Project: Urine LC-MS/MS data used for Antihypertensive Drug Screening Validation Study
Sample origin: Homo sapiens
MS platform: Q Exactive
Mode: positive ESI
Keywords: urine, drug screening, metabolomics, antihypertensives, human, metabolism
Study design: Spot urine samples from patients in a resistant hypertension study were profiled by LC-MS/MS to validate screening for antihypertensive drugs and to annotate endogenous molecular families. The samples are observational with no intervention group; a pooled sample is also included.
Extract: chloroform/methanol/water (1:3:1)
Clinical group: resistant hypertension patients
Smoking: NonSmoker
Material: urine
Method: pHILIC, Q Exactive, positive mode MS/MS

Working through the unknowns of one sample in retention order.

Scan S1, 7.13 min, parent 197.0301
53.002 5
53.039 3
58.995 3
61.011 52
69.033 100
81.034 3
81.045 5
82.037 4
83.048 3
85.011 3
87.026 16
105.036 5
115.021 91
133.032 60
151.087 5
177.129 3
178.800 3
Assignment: Not annotated.

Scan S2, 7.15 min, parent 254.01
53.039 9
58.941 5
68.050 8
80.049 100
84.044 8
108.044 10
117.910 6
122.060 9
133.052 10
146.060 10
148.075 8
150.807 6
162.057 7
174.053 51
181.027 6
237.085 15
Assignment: By mass alone: 108.044 C6H6NO+, 84.044 C4H6NO+, 80.049 C5H6N+, 68.050 C4H6N+, 53.039 C4H5+.

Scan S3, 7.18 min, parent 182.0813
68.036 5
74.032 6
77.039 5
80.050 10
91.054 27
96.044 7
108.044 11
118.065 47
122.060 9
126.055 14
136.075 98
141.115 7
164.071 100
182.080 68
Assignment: By mass alone: 126.055 C6H8NO2+, 122.060 C7H8NO+, 118.065 C8H8N+, 108.044 C6H6NO+, 96.044 C5H6NO+, 91.054 C7H7+, 80.050 C5H6N+.

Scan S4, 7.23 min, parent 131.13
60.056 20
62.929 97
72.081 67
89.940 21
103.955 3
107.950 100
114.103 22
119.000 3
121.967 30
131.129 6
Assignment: By mass alone: 114.103 C5H12N3+, 72.081 C4H10N+.

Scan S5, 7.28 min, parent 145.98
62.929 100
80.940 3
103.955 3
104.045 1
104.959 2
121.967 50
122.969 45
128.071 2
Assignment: Likely inorganic or metal-containing ion. Confidence 0.80.

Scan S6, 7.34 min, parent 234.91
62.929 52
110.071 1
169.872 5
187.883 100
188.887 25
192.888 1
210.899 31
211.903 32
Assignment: Likely inorganic or metal-containing ion. Confidence 0.65.

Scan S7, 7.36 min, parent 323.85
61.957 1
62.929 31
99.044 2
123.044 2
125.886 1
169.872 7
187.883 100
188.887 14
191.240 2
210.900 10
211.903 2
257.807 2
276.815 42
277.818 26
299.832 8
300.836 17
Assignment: Likely inorganic or metal-containing ion. Confidence 0.80.

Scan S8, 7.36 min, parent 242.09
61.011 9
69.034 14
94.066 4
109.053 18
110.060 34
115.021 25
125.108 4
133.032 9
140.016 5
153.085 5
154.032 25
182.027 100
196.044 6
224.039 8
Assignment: By mass alone: 110.060 C6H8NO+, 69.034 C4H5O+.

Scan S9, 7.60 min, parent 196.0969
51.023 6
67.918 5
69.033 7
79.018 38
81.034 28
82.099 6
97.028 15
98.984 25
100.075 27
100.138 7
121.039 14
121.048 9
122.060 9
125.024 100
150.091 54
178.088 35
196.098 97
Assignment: By mass alone: 150.091 C9H12NO+, 122.060 C7H8NO+, 121.039 C6H5N2O+, 100.075 C5H10NO+, 97.028 C5H5O2+, 81.034 C5H5O+, 79.018 C5H3O+, 69.033 C4H5O+, 51.023 C4H3+.

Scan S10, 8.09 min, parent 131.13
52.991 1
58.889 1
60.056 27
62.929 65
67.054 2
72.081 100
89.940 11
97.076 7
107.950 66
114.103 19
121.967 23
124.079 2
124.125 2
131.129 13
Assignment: By mass alone: 114.103 C5H12N3+, 72.081 C4H10N+.

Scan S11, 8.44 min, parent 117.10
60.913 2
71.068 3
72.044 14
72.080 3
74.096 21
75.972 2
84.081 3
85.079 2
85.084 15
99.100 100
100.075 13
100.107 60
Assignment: By mass alone: 100.075 C5H10NO+.

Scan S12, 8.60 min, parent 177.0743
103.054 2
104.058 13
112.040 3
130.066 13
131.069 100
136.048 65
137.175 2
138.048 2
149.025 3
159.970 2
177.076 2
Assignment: No confident match or formula.

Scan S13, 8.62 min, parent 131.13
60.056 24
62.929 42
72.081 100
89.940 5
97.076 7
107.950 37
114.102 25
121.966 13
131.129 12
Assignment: By mass alone: 114.102 C5H12N3+, 72.081 C4H10N+.

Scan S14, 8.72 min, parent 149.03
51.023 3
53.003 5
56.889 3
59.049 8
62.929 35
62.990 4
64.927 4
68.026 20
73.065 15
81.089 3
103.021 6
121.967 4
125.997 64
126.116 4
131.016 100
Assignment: No confident match or formula.

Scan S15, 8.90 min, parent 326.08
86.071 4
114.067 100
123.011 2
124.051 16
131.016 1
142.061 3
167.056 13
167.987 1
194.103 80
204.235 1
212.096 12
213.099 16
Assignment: By mass alone: 124.051 C5H6N3O+, 114.067 C4H8N3O+.

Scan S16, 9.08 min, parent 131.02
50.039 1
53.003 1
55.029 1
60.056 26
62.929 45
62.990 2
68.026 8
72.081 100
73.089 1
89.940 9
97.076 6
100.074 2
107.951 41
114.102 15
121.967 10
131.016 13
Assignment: Unassigned.

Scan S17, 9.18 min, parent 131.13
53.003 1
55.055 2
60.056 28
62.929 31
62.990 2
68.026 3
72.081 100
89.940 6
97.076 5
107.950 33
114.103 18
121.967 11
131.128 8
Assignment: By mass alone: 114.103 C5H12N3+, 72.081 C4H10N+.

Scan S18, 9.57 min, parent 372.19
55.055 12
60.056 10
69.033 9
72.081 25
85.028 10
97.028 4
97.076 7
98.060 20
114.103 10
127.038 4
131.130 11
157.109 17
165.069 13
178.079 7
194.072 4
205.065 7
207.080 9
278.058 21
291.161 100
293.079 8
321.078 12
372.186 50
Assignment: By mass alone: 157.109 C6H13N4O+, 114.103 C5H12N3+, 98.060 C5H8NO+, 97.076 C5H9N2+, 85.028 C4H5O2+, 72.081 C4H10N+, 69.033 C4H5O+, 55.055 C4H7+.

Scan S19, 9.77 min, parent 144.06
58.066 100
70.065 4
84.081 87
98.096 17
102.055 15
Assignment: By mass alone: 84.081 C5H10N+, 58.066 C3H8N+.

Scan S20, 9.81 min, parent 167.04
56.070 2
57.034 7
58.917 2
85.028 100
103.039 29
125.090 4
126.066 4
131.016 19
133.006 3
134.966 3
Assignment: No confident match or formula.

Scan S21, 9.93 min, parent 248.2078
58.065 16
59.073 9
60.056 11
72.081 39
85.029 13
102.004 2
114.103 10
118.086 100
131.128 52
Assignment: By mass alone: 114.103 C5H12N3+.

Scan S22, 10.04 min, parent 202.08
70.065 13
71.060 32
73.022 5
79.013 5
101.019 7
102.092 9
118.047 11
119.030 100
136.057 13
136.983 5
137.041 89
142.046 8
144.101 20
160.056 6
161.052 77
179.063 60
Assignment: By mass alone: 71.060 C3H7N2+.
